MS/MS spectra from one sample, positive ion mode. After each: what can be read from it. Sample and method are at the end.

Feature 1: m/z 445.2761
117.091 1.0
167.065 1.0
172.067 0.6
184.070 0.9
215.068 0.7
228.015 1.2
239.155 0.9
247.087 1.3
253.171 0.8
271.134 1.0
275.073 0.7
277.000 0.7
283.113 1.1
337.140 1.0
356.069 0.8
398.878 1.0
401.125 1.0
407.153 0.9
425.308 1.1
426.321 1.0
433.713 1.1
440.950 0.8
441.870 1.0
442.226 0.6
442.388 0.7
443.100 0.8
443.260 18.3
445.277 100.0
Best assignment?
Ion formula probably C21H42NaO8+. This ion alone may not settle the call. Observed at 259 s.

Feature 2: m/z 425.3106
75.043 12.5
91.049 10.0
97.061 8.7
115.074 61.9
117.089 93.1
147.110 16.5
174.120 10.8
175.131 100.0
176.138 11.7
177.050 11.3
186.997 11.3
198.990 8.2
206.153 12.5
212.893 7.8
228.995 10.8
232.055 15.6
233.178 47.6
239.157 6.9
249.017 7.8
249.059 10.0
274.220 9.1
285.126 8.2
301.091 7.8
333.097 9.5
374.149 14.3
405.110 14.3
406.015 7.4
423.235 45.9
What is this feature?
[M+H]+ of C21H44O8, probably PPG (7), CC(O)COC(C)COC(C)COC(C)COC(C)COC(C)COC(C)CO. Much of the strong signal is not assigned to this ion. Observed at 260 s.

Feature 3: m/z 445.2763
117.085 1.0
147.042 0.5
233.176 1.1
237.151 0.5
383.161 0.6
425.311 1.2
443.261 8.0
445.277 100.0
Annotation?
Ion formula probably C21H42NaO8+. This ion alone may not settle the call. Observed at 260 s.

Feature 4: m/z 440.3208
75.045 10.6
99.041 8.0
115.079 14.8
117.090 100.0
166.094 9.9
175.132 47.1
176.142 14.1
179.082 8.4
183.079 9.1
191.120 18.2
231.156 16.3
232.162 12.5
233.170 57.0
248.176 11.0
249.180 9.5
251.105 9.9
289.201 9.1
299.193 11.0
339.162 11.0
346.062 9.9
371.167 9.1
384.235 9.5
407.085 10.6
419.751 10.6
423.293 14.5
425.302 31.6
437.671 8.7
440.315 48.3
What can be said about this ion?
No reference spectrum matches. Formula: undetermined. Mass differences fit NH3 to 423.293. Fragments with one fitting formula: 75.045 C3H7O2+. Observed at 260 s.

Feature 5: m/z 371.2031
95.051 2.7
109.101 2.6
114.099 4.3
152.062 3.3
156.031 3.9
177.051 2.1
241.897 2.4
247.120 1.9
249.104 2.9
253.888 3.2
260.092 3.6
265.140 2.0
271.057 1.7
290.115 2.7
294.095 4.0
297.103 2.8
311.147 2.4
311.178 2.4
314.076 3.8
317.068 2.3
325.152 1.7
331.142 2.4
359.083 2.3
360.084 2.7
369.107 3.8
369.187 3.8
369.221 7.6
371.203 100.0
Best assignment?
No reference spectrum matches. Formula: undetermined. Fragments with one fitting formula: 109.101 C8H13+. Observed at 261 s.

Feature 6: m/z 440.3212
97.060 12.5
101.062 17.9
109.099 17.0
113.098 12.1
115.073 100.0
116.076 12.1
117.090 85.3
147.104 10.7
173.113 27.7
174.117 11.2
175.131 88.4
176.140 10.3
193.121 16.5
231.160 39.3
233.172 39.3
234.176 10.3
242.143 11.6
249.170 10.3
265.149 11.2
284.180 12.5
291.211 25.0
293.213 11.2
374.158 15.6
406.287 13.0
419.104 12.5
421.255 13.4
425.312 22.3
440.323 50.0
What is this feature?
Ion formula probably C21H46NO8+. This ion alone may not settle the call. Observed at 261 s.

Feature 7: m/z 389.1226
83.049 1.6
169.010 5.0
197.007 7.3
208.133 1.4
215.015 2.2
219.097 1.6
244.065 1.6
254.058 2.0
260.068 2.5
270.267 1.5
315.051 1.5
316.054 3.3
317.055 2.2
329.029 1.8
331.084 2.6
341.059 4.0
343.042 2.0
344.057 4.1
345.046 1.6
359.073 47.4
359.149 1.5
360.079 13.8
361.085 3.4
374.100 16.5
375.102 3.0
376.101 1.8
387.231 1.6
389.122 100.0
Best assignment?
C20H21O8+; most likely C20H20O8 as [M+H]+. No structure assigned. A better scan would help confirm this. Confidence 0.85. Observed at 263 s.
Possible structures for C20H20O8 [M+H]+ (probability): UNII-8YB4C23QVN, COc1ccc(-c2cc(=O)c3c(OC)c(OC)c(O)c(OC)c3o2)cc1OC 0.12; 5-Demethylnobiletin, COc1ccc(-c2cc(=O)c3c(O)c(OC)c(OC)c(OC)c3o2)cc1OC 0.04; something else 0.84
Peak assignments: m/z 389.122 precursor; m/z 359.073 C18H15O8+; m/z 197.007 C8H5O6+

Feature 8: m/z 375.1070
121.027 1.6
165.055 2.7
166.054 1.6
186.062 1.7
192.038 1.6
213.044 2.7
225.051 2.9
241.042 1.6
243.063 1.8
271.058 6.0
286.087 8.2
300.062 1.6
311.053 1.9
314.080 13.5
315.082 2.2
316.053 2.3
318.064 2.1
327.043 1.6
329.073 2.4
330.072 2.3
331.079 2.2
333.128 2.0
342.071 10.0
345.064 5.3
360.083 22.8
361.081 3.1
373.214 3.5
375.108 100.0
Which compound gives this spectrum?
C19H19O8+; most likely C19H18O8 as [M+H]+. No structure assigned. Confidence 0.90. Observed at 263 s.
Possible structures for C19H18O8 [M+H]+ (probability): Hymenoxin, COc1ccc(-c2cc(=O)c3c(O)c(OC)c(O)c(OC)c3o2)cc1OC 0.23; 8-Methoxycirsilineol, COc1cc(-c2cc(=O)c3c(O)c(OC)c(OC)c(OC)c3o2)ccc1O 0.05; COc1cc(OC)c2c(=O)c(O)c(-c3ccc(OC)c(OC)c3O)oc2c1 0.04; something else 0.68
Peak assignments: m/z 375.108 precursor; m/z 331.079 C17H15O7+; m/z 311.053 C17H11O6+; m/z 271.058 C15H11O5+; m/z 243.063 C14H11O4+; m/z 165.055 C9H9O3+; m/z 121.027 C7H5O2+

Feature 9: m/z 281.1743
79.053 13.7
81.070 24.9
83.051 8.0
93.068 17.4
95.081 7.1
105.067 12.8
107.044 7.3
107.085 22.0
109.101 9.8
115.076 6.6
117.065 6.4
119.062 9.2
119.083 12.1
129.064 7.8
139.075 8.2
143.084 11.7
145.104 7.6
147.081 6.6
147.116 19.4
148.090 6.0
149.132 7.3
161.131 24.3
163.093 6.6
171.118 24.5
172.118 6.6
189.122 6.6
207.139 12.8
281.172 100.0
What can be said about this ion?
The ion is C16H25O4+. Observed at 266 s.

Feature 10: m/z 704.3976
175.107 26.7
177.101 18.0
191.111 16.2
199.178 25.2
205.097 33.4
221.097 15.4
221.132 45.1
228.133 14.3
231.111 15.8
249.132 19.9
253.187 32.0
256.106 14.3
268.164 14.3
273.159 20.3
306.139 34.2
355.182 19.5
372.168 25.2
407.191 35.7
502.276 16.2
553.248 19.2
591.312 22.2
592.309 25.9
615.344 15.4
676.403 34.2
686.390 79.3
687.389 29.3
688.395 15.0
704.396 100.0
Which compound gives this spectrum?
C34H54N7O9+; most likely C34H53N7O9 as [M+H]+. No structure assigned. A better scan would help confirm this. Confidence 0.83. Observed at 268 s.
Peak assignments: m/z 704.396 precursor; m/z 686.390 C34H52N7O8+; m/z 676.403 C33H54N7O8+; m/z 615.344 C31H47N6O7+; m/z 407.191 C19H27N4O6+; m/z 306.139 C10H20N5O6+; m/z 273.159 C16H21N2O2+; m/z 268.164 C13H22N3O3+; m/z 253.187 C9H25N4O4+; m/z 228.133 C10H18N3O3+; m/z 221.132 C17H17+; m/z 221.097 C16H13O+; m/z 205.097 C11H13N2O2+; m/z 177.101 C10H13N2O+; m/z 175.107 C7H15N2O3+

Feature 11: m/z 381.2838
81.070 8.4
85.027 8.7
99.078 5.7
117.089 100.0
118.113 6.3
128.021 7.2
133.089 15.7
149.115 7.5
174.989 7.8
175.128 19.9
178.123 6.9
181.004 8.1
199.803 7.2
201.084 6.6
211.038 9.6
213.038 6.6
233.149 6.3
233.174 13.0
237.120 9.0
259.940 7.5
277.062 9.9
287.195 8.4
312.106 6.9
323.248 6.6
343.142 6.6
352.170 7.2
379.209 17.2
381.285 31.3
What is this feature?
Ion formula probably C19H41O7+. A better scan would help confirm this. Much of the strong signal is not assigned to this ion. Observed at 269 s.

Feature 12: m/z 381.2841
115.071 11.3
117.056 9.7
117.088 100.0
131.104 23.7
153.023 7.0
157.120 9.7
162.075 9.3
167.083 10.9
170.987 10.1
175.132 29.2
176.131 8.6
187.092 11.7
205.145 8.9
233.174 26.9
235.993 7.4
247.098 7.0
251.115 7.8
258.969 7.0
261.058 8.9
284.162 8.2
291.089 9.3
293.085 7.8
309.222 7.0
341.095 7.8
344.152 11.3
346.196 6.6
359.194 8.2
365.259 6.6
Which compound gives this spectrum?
Ion formula probably C19H41O7+. A better scan would help confirm this. Much of the strong signal is not assigned to this ion. Observed at 271 s.

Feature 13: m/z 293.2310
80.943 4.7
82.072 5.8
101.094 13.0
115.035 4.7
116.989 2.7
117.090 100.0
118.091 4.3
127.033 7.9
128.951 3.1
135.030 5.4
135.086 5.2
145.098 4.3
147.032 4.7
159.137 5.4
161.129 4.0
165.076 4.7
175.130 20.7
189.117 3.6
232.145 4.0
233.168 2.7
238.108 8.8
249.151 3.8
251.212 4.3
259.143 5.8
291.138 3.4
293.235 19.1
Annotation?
Ion formula probably C15H33O5+. A better scan would help confirm this. Confidence 0.77. Observed at 271 s.
Peak assignments: m/z 165.076 C6H13O5+; m/z 159.137 C9H19O2+; m/z 117.090 C6H13O2+; m/z 101.094 C6H13O+

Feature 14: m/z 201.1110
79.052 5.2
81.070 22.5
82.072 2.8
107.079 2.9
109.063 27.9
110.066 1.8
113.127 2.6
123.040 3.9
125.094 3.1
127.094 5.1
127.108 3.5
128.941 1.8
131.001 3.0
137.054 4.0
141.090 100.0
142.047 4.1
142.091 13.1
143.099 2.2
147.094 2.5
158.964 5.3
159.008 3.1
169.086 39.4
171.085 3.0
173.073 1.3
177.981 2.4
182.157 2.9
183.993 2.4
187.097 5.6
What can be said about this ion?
The ion is C10H17O4+. A better scan would help confirm this. Confidence 0.98. Observed at 271 s.
Possible structures for C10H16O4 [M+H]+ (probability): dimethyl cyclohexanedicarboxylate, COC(=O)C1CCC(C(=O)OC)CC1 0.20; dimethyl 2-methyl-5-methylidenehexanedioate, C=C(CCC(C)C(=O)OC)C(=O)OC 0.05; something else 0.75
Peak assignments: m/z 187.097 C9H15O4+; m/z 169.086 C9H13O3+; m/z 141.090 C8H13O2+; m/z 81.070 C6H9+

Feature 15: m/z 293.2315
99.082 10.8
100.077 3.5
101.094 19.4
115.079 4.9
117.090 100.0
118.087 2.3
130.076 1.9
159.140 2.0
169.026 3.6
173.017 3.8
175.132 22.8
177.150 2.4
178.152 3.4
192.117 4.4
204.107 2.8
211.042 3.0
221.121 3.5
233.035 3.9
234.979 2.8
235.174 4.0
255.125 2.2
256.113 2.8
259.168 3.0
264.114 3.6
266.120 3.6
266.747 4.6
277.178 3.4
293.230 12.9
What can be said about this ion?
Ion formula probably C15H33O5+. A better scan would help confirm this. Confidence 0.77. Observed at 272 s.
Peak assignments: m/z 293.230 precursor; m/z 175.132 C9H19O3+; m/z 117.090 C6H13O2+

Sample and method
Organism: Citrus sinensis
MS platform: maXis 4G
Strain: Valencia orange
Extract: ethanol
Material: leaf
Title: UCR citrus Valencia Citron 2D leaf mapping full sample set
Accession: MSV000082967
